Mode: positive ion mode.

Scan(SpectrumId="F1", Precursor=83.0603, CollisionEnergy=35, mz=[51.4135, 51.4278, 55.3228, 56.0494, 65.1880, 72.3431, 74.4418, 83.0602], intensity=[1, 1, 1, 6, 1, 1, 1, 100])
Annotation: The ion is C4H7N2+. This scan alone may not settle the call. Retention time: 661 s.

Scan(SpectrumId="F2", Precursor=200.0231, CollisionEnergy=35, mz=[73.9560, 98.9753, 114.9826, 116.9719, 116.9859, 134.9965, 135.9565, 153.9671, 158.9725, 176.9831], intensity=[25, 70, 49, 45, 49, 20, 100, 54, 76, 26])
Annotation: Reads as inorganic or metal-containing ion. Retention time: 663 s.

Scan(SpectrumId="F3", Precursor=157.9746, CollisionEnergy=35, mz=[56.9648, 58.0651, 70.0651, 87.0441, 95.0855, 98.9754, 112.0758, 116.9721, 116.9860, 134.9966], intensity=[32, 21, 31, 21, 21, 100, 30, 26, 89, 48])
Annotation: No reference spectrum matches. No confident formula. The spectrum may be mixed. Retention time: 665 s.

Scan(SpectrumId="F4", Precursor=125.0709, PrecursorCharge="1+", CollisionEnergy=35, mz=[53.0386, 56.0495, 80.0495, 81.0465, 82.0499, 83.0604, 97.0414, 97.0761, 107.0605, 125.0711], intensity=[8, 11, 20, 18, 13, 17, 10, 9, 38, 100], ion=["C4H5+ loss of C2H4N2O", "C3H6N+ loss of C3H3NO", "C5H6N+ loss of CH3NO", "", "", "C4H7N2+ loss of C2H2O", "", "C5H9N2+ loss of CO", "C6H7N2+ loss of H2O", "C6H9N2O+ precursor"])
Annotation: Ion C6H9N2O+, likely [M+H]+ of C6H8N2O; structure open. Retention time: 665 s.
Candidates for C6H8N2O [M+H]+, with the chance of each: 2,4-diaminophenol, Nc1ccc(O)c(N)c1 39%; 1-(1,4-dihydropyrazin-2-yl)ethanone, CC(=O)C1=CNC=CN1 9%; 4-amino-5-methyl-1H-pyridin-2-one, Cc1c[nH]c(=O)cc1N 4%; 1-(1,2-dihydropyridazin-3-yl)ethanone, CC(=O)C1=CC=CNN1 4%; 1-(1,2-dihydropyridazin-4-yl)ethanone, CC(=O)C1=CNNC=C1 4%; something else 40%

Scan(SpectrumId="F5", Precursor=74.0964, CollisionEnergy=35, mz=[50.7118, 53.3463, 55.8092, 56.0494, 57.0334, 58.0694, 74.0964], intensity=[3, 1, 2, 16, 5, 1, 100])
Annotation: The ion is C4H12N+. This scan alone may not settle the call. Retention time: 670 s.

Scan(SpectrumId="F6", Precursor=83.0603, CollisionEnergy=35, mz=[50.6833, 56.0494, 57.0374, 58.5543, 68.7601, 73.2251, 79.3573, 83.0603], intensity=[1, 7, 1, 1, 1, 1, 1, 100], ion=["", "C3H6N+ loss of HCN", "", "", "", "", "", "C4H7N2+ precursor"])
Annotation: Ion C4H7N2+, likely [M+H]+ of C4H6N2; structure open. This scan alone may not settle the call. Retention time: 672 s.
Candidates for C4H6N2 [M+H]+, with the chance of each: Fomepizole, Cc1cn[nH]c1 29%; 1-Methylimidazole, Cn1ccnc1 8%; 4-methylimidazole, Cc1cnc[nH]1 3%; something else 60%

Scan(SpectrumId="F7", Precursor=126.0549, PrecursorCharge="1+", CollisionEnergy=35, mz=[53.0385, 54.0338, 56.0494, 70.0650, 71.0126, 80.0494, 81.0334, 81.0445, 108.0443, 126.0550], intensity=[5, 2, 3, 3, 3, 8, 4, 2, 20, 100], ion=["C4H5+ loss of C2H3NO2", "C3H4N+ loss of C3H4O2", "C3H6N+ loss of C3H2O2", "C4H8N+ loss of C2O2", "C3H3O2+ loss of C3H5N", "C5H6N+ loss of CH2O2", "C5H5O+ loss of CH3NO", "", "C6H6NO+ loss of H2O", "C6H8NO2+ precursor"])
Annotation: Ion C6H8NO2+, likely [M+H]+ of C6H7NO2; structure open. The spectrum may be mixed. Retention time: 676 s.
Candidates for C6H7NO2 [M+H]+, with the chance of each: 4-Aminocatechol, Nc1ccc(O)c(O)c1 13%; 3-aminobenzene-1,2-diol, Nc1cccc(O)c1O 3%; 4-aminobenzene-1,3-diol, Nc1ccc(O)cc1O 3%; something else 81%

Scan(SpectrumId="F8", Precursor=83.0603, CollisionEnergy=35, mz=[55.0542, 56.0495, 78.8776, 83.0604], intensity=[1, 6, 1, 100], ion=["", "C3H6N+ loss of HCN", "", "C4H7N2+ precursor"])
Annotation: Ion C4H7N2+, likely [M+H]+ of C4H6N2; structure open. Retention time: 677 s.
Candidates for C4H6N2 [M+H]+, with the chance of each: Fomepizole, Cc1cn[nH]c1 7%; 4-methylimidazole, Cc1cnc[nH]1 4%; N-methylpyrazole, Cn1cccn1 3%; something else 86%

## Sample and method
Organism or sample type: Homo sapiens
Instrument: Thermo Orbitrap Fusion Lumos Tribrid
Material: pre-infusion CD19 CAR-T cells
Method: HILIC positive mode
Clinical group: leukemia
This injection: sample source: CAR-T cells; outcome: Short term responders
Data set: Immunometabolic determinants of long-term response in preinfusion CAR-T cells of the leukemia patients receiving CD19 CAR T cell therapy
